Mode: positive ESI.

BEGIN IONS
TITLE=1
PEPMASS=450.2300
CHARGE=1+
70.0655 65 C4H8N+
72.0810 36 C4H10N+
84.0444 12 C4H6NO+
84.0807 10 C5H10N+
86.0966 100 C5H12N+
102.0551 13 C4H8NO2+
104.0531 54
110.0715 24 C5H8N3+
120.0807 33 C8H10N+
129.1022 15
130.0501 9 C5H8NO3+
141.1028 8 C7H13N2O+
143.0818 15 C6H11N2O2+
148.0600 12
157.1329 8 C8H17N2O+
159.0914 12 C10H11N2+
171.0768 8 C7H11N2O3+
171.1130 23 C8H15N2O2+
203.1028 12 C8H15N2O4+
282.1102 8
379.1957 28 C16H28N4NaO5+ loss of C3H5NO
450.2332 80 C19H33N5NaO6+ (precursor)
END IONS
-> Ion formula probably C19H33N5NaO6+. Another ion of the same compound would help confirm this. tR 1.4 min.

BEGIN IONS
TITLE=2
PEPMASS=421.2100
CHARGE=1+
70.0654 32 C4H8N+
72.0810 37 C4H10N+
74.0603 12 C3H8NO+
84.0810 7 C5H10N+
86.0966 100 C5H12N+
87.1000 5
104.0527 15 C4H10NS+
110.0715 16 C5H8N3+
113.0710 22 C5H9N2O+
120.0808 12 C8H10N+
129.1021 24
130.0648 5 C9H8N+
133.0318 5 C5H9O2S+
142.1228 15 C8H16NO+
150.0583 20 C5H12NO2S+
159.0774 12 C6H11N2O3+
159.0919 35 C10H11N2+
185.1655 7 C10H21N2O+
187.1442 25 C9H19N2O2+
201.1235 6 C9H17N2O3+
207.0798 16
215.1395 19 C10H19N2O3+
END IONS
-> Ion formula probably C17H33N4O6S+. tR 1.3 min.

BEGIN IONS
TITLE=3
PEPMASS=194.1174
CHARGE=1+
58.0656 19 C3H8N+
107.0492 4 C7H7O+ loss of C4H9NO
108.1178 1
135.0441 70 C8H7O2+ loss of C3H9N
166.0866 1
194.1176 100 C11H16NO2+ (precursor)
END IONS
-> Tentatively (4-carboxyphenyl)methyl-trimethylazanium, C[N+](C)(C)Cc1ccc(C(=O)O)cc1 (C11H16NO2, [M]+). tR 1.3 min.
Possible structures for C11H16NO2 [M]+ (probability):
  (4-carboxyphenyl)methyl-trimethylazanium, C[N+](C)(C)Cc1ccc(C(=O)O)cc1 (0.58)
  (3-carboxyphenyl)methyl-trimethylazanium, C[N+](C)(C)Cc1cccc(C(=O)O)c1 (0.06)
  none of these (0.36)

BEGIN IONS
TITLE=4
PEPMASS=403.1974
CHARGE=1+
70.0654 73 C4H8N+
72.0810 48 C4H10N+
74.0603 6 C3H8NO+
84.0446 6 C4H6NO+
84.0810 7 C5H10N+
86.0965 100 C5H12N+
125.0709 37 C6H9N2O+
129.1025 16
130.0654 9 C9H8N+
159.0916 26 C10H11N2+
171.1130 6 C8H15N2O2+
183.1130 8 C9H15N2O2+
185.1652 9 C10H21N2O+
187.1439 6 C9H19N2O2+
191.1027 8 C7H15N2O4+
199.1802 7
201.1235 7 C9H17N2O3+
215.1393 7 C10H19N2O3+
229.1189 8 C10H17N2O4+
256.1452 23 C15H18N3O+
284.1398 15 C16H18N3O2+
289.1183 9 C15H17N2O4+
END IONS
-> [M+H]+ of C20H26N4O5; probably CC(O)C(NC(=O)C(Cc1c[nH]c2ccccc12)NC(=O)C1CCCN1)C(=O)O or a near isomer. Likely class: Carboxylic acids and derivatives. tR 1.3 min.
Possible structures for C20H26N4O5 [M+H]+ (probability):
  CC(O)C(NC(=O)C(Cc1c[nH]c2ccccc12)NC(=O)C1CCCN1)C(=O)O (0.74)
  none of these (0.26)

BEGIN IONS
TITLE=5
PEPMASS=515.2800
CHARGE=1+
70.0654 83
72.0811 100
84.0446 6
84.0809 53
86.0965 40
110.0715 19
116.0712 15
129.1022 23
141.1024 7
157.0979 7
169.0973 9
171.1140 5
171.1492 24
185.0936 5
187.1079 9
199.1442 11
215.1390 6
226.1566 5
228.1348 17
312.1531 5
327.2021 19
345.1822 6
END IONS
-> Low-mass fragments fit 171.1492 C9H19N2O+, 169.0973 C8H13N2O2+, 141.1024 C7H13N2O+, 116.0712 C5H10NO2+, 110.0715 C5H8N3+, 86.0965 C5H12N+, 84.0809 C5H10N+, 84.0446 C4H6NO+, 72.0811 C4H10N+, 70.0654 C4H8N+. Often a marker: 110.0715 (histidine immonium), 86.0965 (leucine or isoleucine immonium), 84.0809 (lysine or pipecolate immonium); isomers are possible. tR 1.3 min.

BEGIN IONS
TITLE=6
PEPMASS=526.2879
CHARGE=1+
56.0501 3
70.0655 87 C4H8N+
72.0810 3
78.9854 3
84.0808 8 C5H10N+
86.0965 20 C5H12N+
98.0604 5 C5H8NO+
104.0529 6
110.0714 8 C5H8N3+
126.0553 8 C6H8NO2+
129.1023 7
133.0608 18 C4H9N2O3+
141.1025 4 C7H13N2O+
185.1289 5 C9H17N2O2+
245.1130 86 C10H17N2O5+
342.1665 100 C15H24N3O6+
343.1658 5
344.2928 5
449.0562 4
509.3940 4
END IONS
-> [M+H]+ of C24H39N5O8; a weak lead is CCC(C)C(N)C(=O)NC(C)C(=O)N1CCCC1C(=O)N1CCCC1C(=O)NC(CCC(=O)O)C(=O)O or something close to it. Likely class: Polypeptides. tR 1.3 min.
Possible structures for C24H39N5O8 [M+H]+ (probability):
  CCC(C)C(N)C(=O)NC(C)C(=O)N1CCCC1C(=O)N1CCCC1C(=O)NC(CCC(=O)O)C(=O)O (0.21)
  CC(C)CC(N)C(=O)NC(C)C(=O)N1CCCC1C(=O)N1CCCC1C(=O)NC(CCC(=O)O)C(=O)O (in silico) (0.03)
  none of these (0.76)

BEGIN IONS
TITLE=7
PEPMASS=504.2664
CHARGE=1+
70.0654 30 C4H8N+
72.0810 24 C4H10N+
74.0605 4 C3H8NO+
84.0445 14 C4H6NO+
84.0809 21 C5H10N+
86.0965 100 C5H12N+
87.0998 5
101.0710 14 C4H9N2O+
102.0555 4
120.0808 4
129.1021 25
143.1181 10 C7H15N2O+
147.1125 4
159.0771 9 C6H11N2O3+
187.0720 6 C7H11N2O4+
199.1805 15 C11H23N2O+
215.1390 5 C10H19N2O3+
241.0820 5 C10H13N2O5+
244.0929 11 C9H14N3O5+
244.1659 15 C11H22N3O3+
259.0925 20 C10H15N2O6+
260.0957 4
END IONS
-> Ion formula probably C21H38N5O9+. Another ion of the same compound would help confirm this. tR 1.3 min.

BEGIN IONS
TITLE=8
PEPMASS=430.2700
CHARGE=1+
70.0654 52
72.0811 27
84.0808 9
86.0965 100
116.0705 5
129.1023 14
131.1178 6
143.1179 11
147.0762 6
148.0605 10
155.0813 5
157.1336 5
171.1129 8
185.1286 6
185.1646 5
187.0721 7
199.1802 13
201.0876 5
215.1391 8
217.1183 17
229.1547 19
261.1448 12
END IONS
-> Tentative formulas, best first: C24H36N3O4+ (score 0.63, explains 95%). The first would be C24H35N3O4 as [M+H]+. Under C24H36N3O4+: assigned ions: 229.1547 C11H21N2O3+, 217.1183 C9H17N2O4+, 215.1391 C10H19N2O3+, 201.0876 C8H13N2O4+, 199.1802 C11H23N2O+, 187.0721 C7H11N2O4+, 185.1646 C10H21N2O+, 185.1286 C9H17N2O2+, 171.1129 C8H15N2O2+, 157.1336 C8H17N2O+, 155.0813 C7H11N2O2+, 148.0605 C5H10NO4+, 147.0762 C5H11N2O3+, 143.1179 C7H15N2O+, 131.1178 C6H15N2O+, 116.0705 C5H10NO2+, 86.0965 C5H12N+, 84.0808 C5H10N+, 72.0811 C4H10N+, 70.0654 C4H8N+. tR 1.3 min.

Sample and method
Source: Mus musculus
Instrument: Q Exactive
Sample: method: reverse phase C18, positive ESI, Q Exactive; extract: methanol-water (1:1); material: duodenum
Project: ABX 3D Mouse Plates 1-16
Accession: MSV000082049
